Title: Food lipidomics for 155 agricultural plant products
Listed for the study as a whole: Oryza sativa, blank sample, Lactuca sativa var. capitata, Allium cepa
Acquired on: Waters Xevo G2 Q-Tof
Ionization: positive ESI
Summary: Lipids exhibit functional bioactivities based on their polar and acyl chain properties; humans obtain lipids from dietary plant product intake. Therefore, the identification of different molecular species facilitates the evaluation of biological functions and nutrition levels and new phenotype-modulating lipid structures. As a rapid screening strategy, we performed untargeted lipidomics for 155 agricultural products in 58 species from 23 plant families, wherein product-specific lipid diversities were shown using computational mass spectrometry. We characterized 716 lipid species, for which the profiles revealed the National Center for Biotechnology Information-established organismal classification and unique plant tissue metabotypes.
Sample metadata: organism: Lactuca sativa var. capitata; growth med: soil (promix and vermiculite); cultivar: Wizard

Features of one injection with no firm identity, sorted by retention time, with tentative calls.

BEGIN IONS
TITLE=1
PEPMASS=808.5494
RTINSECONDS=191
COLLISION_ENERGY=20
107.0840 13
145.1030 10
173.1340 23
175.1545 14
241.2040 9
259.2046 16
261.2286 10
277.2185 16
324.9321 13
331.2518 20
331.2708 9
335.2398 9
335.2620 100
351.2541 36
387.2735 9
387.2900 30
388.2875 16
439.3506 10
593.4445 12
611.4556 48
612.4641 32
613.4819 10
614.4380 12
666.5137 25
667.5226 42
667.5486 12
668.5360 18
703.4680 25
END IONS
Likely the lipid PE 40:6;O (C45H78NO9P, [M+H]+). A better scan would help confirm this.
Peak formulas, by exact mass: m/z 107.0840 C8H11+; m/z 145.1030 C11H13+; m/z 173.1340 C13H17+; m/z 259.2046 C18H27O+; m/z 277.2185 C18H29O2+; m/z 351.2541 C21H35O4+; m/z 387.2735 C21H39O6+; m/z 387.2900 C25H39O3+; m/z 388.2875 C24H38NO3+; m/z 668.5360 C39H75NO5P+; m/z 703.4680 C41H68O7P+

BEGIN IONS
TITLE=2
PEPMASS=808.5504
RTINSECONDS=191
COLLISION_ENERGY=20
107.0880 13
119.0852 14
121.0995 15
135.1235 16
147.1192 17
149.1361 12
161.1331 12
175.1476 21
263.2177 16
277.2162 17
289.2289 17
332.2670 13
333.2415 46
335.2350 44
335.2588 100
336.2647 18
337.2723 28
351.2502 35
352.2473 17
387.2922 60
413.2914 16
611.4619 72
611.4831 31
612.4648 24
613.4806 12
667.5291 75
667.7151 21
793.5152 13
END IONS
A weak lead: PE 40:6;O, C45H78NO9P, [M+H]+. A better scan would help confirm this.
Peak formulas, by exact mass: m/z 119.0852 C9H11+; m/z 161.1331 C12H17+; m/z 175.1476 C13H19+; m/z 277.2162 C18H29O2+; m/z 333.2415 C21H33O3+; m/z 335.2588 C21H35O3+; m/z 337.2723 C21H37O3+; m/z 351.2502 C21H35O4+; m/z 352.2473 C20H34NO4+; m/z 413.2914 C23H41O6+; m/z 667.5291 C43H71O5+

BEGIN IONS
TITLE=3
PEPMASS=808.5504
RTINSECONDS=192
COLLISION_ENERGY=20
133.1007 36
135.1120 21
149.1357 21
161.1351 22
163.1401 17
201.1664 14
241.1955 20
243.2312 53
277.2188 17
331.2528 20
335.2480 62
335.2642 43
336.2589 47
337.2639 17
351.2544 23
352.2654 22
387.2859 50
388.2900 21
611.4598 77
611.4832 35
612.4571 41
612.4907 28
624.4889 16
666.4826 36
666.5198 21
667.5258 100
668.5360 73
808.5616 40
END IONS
Tentative composition C45H79NO9P+. A better scan would help confirm this.
Peak formulas, by exact mass: m/z 133.1007 C10H13+; m/z 241.1955 C18H25+; m/z 243.2312 C15H31O2+; m/z 277.2188 C18H29O2+; m/z 351.2544 C21H35O4+; m/z 387.2859 C25H39O3+; m/z 666.4826 C38H69NO6P+; m/z 666.5198 C39H73NO5P+; m/z 668.5360 C39H75NO5P+

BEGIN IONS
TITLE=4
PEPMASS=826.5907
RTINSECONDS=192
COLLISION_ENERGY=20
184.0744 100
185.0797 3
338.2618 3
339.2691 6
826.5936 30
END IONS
Likely formula C46H84NO9P ([M+H]+, ion C46H85NO9P+).

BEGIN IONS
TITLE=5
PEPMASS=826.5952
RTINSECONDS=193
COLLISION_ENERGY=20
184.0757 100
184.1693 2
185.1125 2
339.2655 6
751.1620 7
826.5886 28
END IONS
Likely the lipid PC 38:4;O (C46H84NO9P, [M+H]+).
Peak formulas, by exact mass: m/z 184.0757 C12H10NO+; m/z 826.5886 C46H85NO9P+ precursor

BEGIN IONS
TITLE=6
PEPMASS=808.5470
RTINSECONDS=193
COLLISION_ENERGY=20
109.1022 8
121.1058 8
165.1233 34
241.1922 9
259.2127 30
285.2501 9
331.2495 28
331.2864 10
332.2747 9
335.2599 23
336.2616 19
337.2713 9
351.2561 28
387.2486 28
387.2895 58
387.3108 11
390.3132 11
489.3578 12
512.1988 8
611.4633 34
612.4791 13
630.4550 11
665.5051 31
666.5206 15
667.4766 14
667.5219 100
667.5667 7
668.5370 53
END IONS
Likely the lipid PE 40:6;O (C45H78NO9P, [M+H]+). A better scan would help confirm this.
Peak formulas, by exact mass: m/z 109.1022 C8H13+; m/z 241.1922 C18H25+; m/z 331.2495 C18H35O5+; m/z 331.2864 C19H39O4+; m/z 335.2599 C21H35O3+; m/z 337.2713 C21H37O3+; m/z 387.2895 C25H39O3+; m/z 387.3108 C22H43O5+; m/z 489.3578 C30H49O5+; m/z 512.1988 C24H35NO9P+; m/z 666.5206 C39H73NO5P+; m/z 667.5667 C44H75O4+; m/z 668.5370 C39H75NO5P+

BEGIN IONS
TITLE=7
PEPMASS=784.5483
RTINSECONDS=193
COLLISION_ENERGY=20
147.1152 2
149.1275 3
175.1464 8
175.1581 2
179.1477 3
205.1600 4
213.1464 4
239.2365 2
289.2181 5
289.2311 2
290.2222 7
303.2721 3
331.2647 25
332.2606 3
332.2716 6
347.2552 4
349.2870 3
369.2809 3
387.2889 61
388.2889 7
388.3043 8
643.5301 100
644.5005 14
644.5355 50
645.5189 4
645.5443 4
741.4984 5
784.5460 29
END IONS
A weak lead: PE 38:4;O, C43H78NO9P, [M+H]+. A better scan would help confirm this.
Peak formulas, by exact mass: m/z 175.1464 C13H19+; m/z 205.1600 C14H21O+; m/z 289.2181 C19H29O2+; m/z 331.2647 C22H35O2+; m/z 387.2889 C25H39O3+; m/z 643.5301 C41H71O5+; m/z 644.5005 C36H71NO6P+; m/z 644.5355 C37H75NO5P+; m/z 645.5189 C37H74O6P+; m/z 741.4984 C41H74O9P+ (C2H5N lost); m/z 784.5460 C43H79NO9P+ precursor

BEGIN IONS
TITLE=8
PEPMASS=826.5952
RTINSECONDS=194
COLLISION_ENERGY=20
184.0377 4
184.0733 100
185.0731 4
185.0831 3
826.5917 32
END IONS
Likely formula C46H84NO9P ([M+H]+, ion C46H85NO9P+).
Peak formulas, by exact mass: m/z 184.0733 C5H15NO4P+; m/z 826.5917 C46H85NO9P+ precursor

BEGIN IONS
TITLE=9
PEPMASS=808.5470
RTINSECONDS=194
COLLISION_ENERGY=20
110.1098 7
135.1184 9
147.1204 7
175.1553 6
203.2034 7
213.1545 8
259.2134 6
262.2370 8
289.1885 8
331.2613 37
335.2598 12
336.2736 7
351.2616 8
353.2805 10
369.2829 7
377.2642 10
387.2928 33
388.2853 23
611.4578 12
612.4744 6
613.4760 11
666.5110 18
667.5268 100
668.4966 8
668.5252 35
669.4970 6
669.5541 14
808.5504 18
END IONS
Tentative composition C45H79NO9P+. A better scan would help confirm this.
Peak formulas, by exact mass: m/z 135.1184 C10H15+; m/z 262.2370 C14H32NO3+; m/z 331.2613 C22H35O2+; m/z 335.2598 C21H35O3+; m/z 336.2736 C17H38NO5+; m/z 369.2829 C25H37O2+; m/z 388.2853 C24H38NO3+; m/z 668.4966 C38H71NO6P+; m/z 808.5504 C45H79NO9P+ precursor

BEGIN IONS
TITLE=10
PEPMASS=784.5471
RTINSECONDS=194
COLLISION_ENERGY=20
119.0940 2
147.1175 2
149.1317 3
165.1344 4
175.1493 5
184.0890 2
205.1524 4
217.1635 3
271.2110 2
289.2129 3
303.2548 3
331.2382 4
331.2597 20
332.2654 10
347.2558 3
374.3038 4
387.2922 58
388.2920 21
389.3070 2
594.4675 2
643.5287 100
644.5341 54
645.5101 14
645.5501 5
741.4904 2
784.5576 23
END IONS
Likely formula C43H78NO9P ([M+H]+, ion C43H79NO9P+).
Peak formulas, by exact mass: m/z 175.1493 C13H19+; m/z 331.2597 C22H35O2+; m/z 643.5287 C41H71O5+; m/z 644.5341 C37H75NO5P+; m/z 645.5101 C40H69O6+; m/z 645.5501 C41H73O5+; m/z 784.5576 C43H79NO9P+ precursor

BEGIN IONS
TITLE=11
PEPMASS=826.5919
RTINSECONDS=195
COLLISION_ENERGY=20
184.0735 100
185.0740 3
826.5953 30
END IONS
Tentative composition C46H85NO9P+.

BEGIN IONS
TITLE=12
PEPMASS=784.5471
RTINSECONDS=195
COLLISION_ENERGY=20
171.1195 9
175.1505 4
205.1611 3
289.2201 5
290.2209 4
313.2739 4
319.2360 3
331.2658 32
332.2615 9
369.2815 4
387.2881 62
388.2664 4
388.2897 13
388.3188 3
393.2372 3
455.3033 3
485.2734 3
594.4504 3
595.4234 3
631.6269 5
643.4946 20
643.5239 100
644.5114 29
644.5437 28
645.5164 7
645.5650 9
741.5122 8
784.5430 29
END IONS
Tentative composition C43H79NO9P+. Class: Glycerophospholipids.
Peak formulas, by exact mass: m/z 313.2739 C19H37O3+; m/z 331.2658 C22H35O2+; m/z 332.2615 C21H34NO2+; m/z 387.2881 C25H39O3+; m/z 741.5122 C41H74O9P+ (C2H5N lost); m/z 784.5430 C43H79NO9P+ precursor

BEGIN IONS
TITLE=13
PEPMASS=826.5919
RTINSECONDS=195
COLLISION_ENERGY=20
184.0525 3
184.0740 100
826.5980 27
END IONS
Tentative composition C46H85NO9P+.

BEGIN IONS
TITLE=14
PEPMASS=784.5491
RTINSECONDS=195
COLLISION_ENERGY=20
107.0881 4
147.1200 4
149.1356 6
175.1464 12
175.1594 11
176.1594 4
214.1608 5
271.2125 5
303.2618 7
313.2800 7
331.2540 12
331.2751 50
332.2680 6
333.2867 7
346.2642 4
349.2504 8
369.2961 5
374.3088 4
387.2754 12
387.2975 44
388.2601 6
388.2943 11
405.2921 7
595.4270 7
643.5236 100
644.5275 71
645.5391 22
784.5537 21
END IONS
Likely formula C43H78NO9P ([M+H]+, ion C43H79NO9P+). Class: Glycerophospholipids.
Peak formulas, by exact mass: m/z 175.1464 C13H19+; m/z 214.1608 C15H20N+; m/z 387.2754 C21H39O6+; m/z 388.2943 C21H43NO3P+; m/z 644.5275 C40H70NO5+; m/z 784.5537 C43H79NO9P+ precursor

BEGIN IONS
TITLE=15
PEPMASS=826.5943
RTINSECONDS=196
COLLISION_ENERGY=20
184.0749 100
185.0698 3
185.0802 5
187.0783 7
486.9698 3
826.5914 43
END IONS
Likely the lipid PC 38:4;O (C46H84NO9P, [M+H]+).

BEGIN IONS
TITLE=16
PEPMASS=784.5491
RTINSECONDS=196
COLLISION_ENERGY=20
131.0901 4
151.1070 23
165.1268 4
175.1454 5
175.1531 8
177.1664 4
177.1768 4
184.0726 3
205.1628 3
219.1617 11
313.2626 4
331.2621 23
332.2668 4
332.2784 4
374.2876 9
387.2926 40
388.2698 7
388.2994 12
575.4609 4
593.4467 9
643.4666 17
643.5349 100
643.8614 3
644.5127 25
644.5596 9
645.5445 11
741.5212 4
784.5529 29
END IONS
Likely the lipid PE 38:4;O (C43H78NO9P, [M+H]+).
Peak formulas, by exact mass: m/z 165.1268 C11H17O+; m/z 331.2621 C22H35O2+; m/z 388.2698 C20H38NO6+; m/z 643.4666 C36H68O7P+; m/z 643.5349 C41H71O5+; m/z 784.5529 C43H79NO9P+ precursor

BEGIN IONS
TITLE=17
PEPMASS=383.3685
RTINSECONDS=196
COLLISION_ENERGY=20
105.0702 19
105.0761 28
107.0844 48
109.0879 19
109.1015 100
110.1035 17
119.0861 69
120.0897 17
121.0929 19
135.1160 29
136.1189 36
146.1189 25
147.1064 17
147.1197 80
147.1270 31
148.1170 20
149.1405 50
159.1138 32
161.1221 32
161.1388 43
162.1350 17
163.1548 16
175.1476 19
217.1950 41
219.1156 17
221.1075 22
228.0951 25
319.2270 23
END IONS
Tentative composition C28H47+. A better scan would help confirm this. Much of the strong signal is not assigned to this ion.

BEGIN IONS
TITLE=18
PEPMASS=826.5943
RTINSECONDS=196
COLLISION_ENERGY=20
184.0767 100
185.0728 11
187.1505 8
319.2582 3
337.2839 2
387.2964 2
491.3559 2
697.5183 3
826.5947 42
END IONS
Likely formula C46H84NO9P ([M+H]+, ion C46H85NO9P+). A better scan would help confirm this.
Peak formulas, by exact mass: m/z 184.0767 C12H10NO+; m/z 826.5947 C46H85NO9P+ precursor

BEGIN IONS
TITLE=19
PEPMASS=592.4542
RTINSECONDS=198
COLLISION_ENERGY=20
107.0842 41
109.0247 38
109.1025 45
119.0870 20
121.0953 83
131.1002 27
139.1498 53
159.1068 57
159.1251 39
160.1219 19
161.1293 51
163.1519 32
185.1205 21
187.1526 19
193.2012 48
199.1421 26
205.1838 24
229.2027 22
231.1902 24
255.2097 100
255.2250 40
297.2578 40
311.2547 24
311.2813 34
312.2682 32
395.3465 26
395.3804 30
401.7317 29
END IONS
Composition C35H62NO6+; not identified further. A better scan would help confirm this.
Peak formulas, by exact mass: m/z 107.0842 C8H11+; m/z 109.1025 C8H13+; m/z 119.0870 C9H11+; m/z 139.1498 C10H19+; m/z 255.2097 C19H27+; m/z 297.2578 C22H33+; m/z 311.2547 C19H35O3+; m/z 312.2682 C22H34N+
